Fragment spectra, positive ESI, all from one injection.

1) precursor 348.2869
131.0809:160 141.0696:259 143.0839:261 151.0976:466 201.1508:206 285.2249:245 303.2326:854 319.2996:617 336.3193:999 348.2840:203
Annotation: Best ion formula, uncertain: C22H38NO2+. Some main peaks are unassigned, so the spectrum may be mixed. It comes off at 123 s.

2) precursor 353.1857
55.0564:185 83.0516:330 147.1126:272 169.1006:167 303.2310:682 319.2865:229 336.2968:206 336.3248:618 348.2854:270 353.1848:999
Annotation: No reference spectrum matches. No confident formula. Fragments with one fitting formula: 169.1006 C13H13+, 147.1126 C6H15N2O2+. It comes off at 123 s.

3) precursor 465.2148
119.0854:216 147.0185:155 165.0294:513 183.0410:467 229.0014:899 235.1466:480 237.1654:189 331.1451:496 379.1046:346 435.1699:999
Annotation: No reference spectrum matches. No confident formula. Fragments with one fitting formula: 119.0854 C9H11+. It comes off at 118 s.

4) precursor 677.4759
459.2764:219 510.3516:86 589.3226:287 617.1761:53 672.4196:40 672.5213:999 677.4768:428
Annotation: Best ion formula, uncertain: C34H70NaO11+. This ion alone may not settle the call. Some main peaks are unassigned, so the spectrum may be mixed. It comes off at 137 s.

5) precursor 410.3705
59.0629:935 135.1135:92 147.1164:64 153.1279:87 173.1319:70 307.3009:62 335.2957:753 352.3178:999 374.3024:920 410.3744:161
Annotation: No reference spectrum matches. No confident formula. Fragments with one fitting formula: 173.1319 C13H17+, 147.1164 C11H15+. It comes off at 125 s.

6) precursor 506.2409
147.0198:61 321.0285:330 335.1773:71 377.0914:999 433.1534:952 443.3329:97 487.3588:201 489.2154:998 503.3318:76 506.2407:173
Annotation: Ion C23H42NO7P2+, likely [M+NH4]+ of C23H38O7P2; structure open. It comes off at 126 s.
Possible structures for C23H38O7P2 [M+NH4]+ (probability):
  CC(C)(C)c1cc(C(C)(C)C)c(OP2OCC3(CO2)COP(=O)(O)OC3)c(C(C)(C)C)c1 (in silico) 0.18
  other 0.82
Annotated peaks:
  506.2407 C23H42NO7P2+ precursor
  489.2154 C23H39O7P2+ (loss of NH3)
  433.1534 C19H31O7P2+ (loss of C4H11N)
  377.0914 C15H23O7P2+ (loss of C8H19N)
  335.1773 C19H28O3P+ (loss of C4H14NO4P)
  321.0285 C11H15O7P2+ (loss of C12H27N)
  147.0198 C5H8O3P+

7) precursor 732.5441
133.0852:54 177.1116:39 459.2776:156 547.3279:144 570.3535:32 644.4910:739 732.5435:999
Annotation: Best ion formula, uncertain: C36H78NO13+. It comes off at 90 s.

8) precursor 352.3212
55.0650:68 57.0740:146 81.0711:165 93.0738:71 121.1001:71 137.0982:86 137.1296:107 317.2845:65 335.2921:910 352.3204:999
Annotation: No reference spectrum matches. No confident formula. Fragments with one fitting formula: 121.1001 C9H13+. It comes off at 125 s.

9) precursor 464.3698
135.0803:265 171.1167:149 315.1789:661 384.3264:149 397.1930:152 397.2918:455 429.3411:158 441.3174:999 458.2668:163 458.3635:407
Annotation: Best ion formula, uncertain: C28H50NO4+. A better scan would help confirm this. Some main peaks are unassigned, so the spectrum may be mixed. It comes off at 95 s.

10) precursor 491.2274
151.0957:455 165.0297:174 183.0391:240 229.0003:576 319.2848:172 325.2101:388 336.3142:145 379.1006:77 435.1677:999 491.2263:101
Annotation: Best ion formula, uncertain: C23H41O7P2+. It comes off at 113 s.

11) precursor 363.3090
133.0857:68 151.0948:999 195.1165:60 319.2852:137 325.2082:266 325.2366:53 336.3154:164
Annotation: The ion is C20H43O5+. A better scan would help confirm this. Some main peaks are unassigned, so the spectrum may be mixed. It comes off at 112 s.

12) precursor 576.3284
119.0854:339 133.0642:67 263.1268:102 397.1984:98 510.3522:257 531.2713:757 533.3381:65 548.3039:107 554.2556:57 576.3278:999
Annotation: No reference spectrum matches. No confident formula. Neutral losses: C2H7N to 531.2713. Fragments with one fitting formula: 119.0854 C9H11+. It comes off at 124 s.

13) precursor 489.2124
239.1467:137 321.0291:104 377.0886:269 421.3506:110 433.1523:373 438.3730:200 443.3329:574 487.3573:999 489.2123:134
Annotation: Best ion formula, uncertain: C23H39O7P2+. This ion alone may not settle the call. Some main peaks are unassigned, so the spectrum may be mixed. It comes off at 126 s.

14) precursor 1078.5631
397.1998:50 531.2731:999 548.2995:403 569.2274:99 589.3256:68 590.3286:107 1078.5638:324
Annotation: Best ion formula, uncertain: C66H80NO12+. This ion alone may not settle the call. Some main peaks are unassigned, so the spectrum may be mixed. It comes off at 132 s.

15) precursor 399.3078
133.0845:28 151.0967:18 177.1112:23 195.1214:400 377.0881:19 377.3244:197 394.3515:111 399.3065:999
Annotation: Best ion formula, uncertain: C21H44NaO5+. A better scan would help confirm this. It comes off at 133 s.
Annotated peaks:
  399.3065 C21H44NaO5+ precursor
  195.1214 C8H19O5+
  151.0967 C6H15O4+

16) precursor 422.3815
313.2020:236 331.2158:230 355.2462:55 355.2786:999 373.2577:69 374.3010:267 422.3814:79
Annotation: Best ion formula, uncertain: C23H52NO5+. A better scan would help confirm this. Some main peaks are unassigned, so the spectrum may be mixed. It comes off at 135 s.

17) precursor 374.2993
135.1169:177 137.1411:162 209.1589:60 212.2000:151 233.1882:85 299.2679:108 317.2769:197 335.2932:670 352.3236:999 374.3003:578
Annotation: Best ion formula, uncertain: C22H41NNaO2+. This ion alone may not settle the call. It comes off at 125 s.

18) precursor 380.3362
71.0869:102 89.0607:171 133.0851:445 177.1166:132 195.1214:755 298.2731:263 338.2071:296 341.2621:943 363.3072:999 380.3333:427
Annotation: Best ion formula, uncertain: C20H46NO5+. A better scan would help confirm this. It comes off at 115 s.

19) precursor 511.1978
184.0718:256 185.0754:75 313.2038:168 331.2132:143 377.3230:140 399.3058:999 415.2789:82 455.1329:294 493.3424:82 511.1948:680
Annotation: Best ion formula, uncertain: C23H38NaO7P2+. This ion alone may not settle the call. It comes off at 133 s.

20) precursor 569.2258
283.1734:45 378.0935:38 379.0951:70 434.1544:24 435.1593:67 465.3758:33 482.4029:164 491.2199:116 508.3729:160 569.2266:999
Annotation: Best ion formula, uncertain: C33H38KO6+. This ion alone may not settle the call. It comes off at 131 s.

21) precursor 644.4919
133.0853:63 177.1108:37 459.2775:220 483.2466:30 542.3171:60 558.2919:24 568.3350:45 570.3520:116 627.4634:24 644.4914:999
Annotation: Ion C32H70NO11+, likely [M+NH4]+ of C32H66O11; structure open. Likely class: Organooxygen compounds. A better scan would help confirm this. It comes off at 90 s.
Possible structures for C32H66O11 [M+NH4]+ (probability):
  CCCCCCCCCCCCOCCOCCOCCOCCOCCOCCOCCOCCOCCOCCO 0.28
  other 0.72
Annotated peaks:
  644.4914 C32H70NO11+ precursor
  627.4634 C32H67O11+ (loss of NH3)
  459.2775 C20H43O11+ (loss of C12H27N)
  177.1108 C8H17O4+
  133.0853 C6H13O3+

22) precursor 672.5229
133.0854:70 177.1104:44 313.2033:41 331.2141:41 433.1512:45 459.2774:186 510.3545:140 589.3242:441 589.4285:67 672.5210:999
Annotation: Best ion formula, uncertain: C34H74NO11+. A better scan would help confirm this. It comes off at 136 s.

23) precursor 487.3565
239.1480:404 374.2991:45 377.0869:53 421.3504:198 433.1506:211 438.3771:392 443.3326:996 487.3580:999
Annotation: Ion C25H52NaO7+, likely [M+Na]+ of C25H52O7; structure open. This ion alone may not settle the call. It comes off at 126 s.
Annotated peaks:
  487.3580 C25H52NaO7+ precursor
  443.3326 C23H48NaO6+ (loss of C2H4O)
  421.3504 C23H49O6+ (loss of C2H3NaO)
  239.1480 C10H23O6+

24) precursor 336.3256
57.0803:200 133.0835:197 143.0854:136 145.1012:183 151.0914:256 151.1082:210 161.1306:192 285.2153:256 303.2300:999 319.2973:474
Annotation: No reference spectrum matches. No confident formula. It comes off at 122 s.

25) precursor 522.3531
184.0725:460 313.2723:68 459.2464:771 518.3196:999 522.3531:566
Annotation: The ion is C26H53NO7P+. Some main peaks are unassigned, so the spectrum may be mixed. It comes off at 101 s.

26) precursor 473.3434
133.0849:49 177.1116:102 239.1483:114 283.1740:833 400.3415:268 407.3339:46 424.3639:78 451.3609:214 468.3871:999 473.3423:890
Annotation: Best ion formula, uncertain: C24H50NaO7+. It comes off at 99 s.

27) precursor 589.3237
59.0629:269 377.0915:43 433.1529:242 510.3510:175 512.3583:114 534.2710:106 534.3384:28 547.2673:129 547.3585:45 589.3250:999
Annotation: Best ion formula, uncertain: C35H45N2O6+. This ion alone may not settle the call. It comes off at 127 s.

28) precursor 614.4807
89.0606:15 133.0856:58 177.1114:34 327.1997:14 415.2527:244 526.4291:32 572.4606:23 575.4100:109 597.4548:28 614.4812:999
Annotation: Ion C31H68NO10+, likely [M+NH4]+ of C31H64O10; structure open. It comes off at 119 s.
Possible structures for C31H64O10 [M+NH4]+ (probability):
  CCCCCCCCCCCCCOCCOCCOCCOCCOCCOCCOCCOCCOCCO 0.05
  CCCCCCCC(CCCCC)OCCOCCOCCOCCOCCOCCOCCOCCOCCO 0.05
  CCCCCCCCCCCC(C)OCCOCCOCCOCCOCCOCCOCCOCCOCCO (in silico) 0.03
  other 0.87
Annotated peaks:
  614.4812 C31H68NO10+ precursor
  597.4548 C31H65O10+ (loss of NH3)
  415.2527 C18H39O10+ (loss of C13H29N)
  327.1997 C14H31O8+
  177.1114 C8H17O4+
  133.0856 C6H13O3+

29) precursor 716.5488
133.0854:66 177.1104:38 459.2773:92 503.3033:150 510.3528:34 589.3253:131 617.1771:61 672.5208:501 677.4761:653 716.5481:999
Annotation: Best ion formula, uncertain: C36H78NO12+. A better scan would help confirm this. It comes off at 137 s.

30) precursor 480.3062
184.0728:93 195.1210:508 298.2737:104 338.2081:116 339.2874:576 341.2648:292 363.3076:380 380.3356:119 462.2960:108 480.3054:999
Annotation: The ion is C23H47NO7P+. It comes off at 115 s.

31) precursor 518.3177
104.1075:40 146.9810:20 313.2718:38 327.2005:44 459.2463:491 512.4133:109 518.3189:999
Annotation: Likely the lipid LPC 16:0 (C24H50NO7P, [M+Na]+). It comes off at 101 s.
Annotated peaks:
  518.3189 C24H50NNaO7P+ precursor
  459.2463 C21H41NaO7P+ (loss of C3H9N)
  313.2718 C19H37O3+
  146.9810 C2H5NaO4P+
  104.1075 C5H14NO+

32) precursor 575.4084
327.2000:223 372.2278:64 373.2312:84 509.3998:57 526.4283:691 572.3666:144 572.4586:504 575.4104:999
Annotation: Best ion formula, uncertain: C29H60NaO9+. This ion alone may not settle the call. Some main peaks are unassigned, so the spectrum may be mixed. It comes off at 119 s.

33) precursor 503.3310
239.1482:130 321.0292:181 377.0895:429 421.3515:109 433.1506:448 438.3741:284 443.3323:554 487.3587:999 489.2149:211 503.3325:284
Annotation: Best ion formula, uncertain: C25H52KO7+. This ion alone may not settle the call. Some main peaks are unassigned, so the spectrum may be mixed. It comes off at 126 s.

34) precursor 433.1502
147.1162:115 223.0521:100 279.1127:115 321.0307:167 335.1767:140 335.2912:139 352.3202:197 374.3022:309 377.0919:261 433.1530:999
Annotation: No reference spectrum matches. No confident formula. Fragments with one fitting formula: 147.1162 C11H15+. It comes off at 125 s.

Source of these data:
Species: Homo sapiens
Study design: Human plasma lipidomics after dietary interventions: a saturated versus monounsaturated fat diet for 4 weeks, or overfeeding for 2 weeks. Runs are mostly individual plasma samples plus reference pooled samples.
Material: plasma
Dataset: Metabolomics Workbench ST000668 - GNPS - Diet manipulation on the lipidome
Tags: Metabolomics Workbench, ST000668, MS analysis
Repository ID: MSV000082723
